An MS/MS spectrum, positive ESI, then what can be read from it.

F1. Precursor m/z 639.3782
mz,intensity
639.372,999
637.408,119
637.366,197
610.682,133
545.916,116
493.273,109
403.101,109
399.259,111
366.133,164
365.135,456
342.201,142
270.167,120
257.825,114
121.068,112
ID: Not annotated. tR 9.6 min.

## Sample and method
Organism: Streptococcus parasanguinis
Acquired on: maXis
Sample metadata: material: biofilm extract
Dataset: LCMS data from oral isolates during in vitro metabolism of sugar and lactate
Tags: oral bacteria
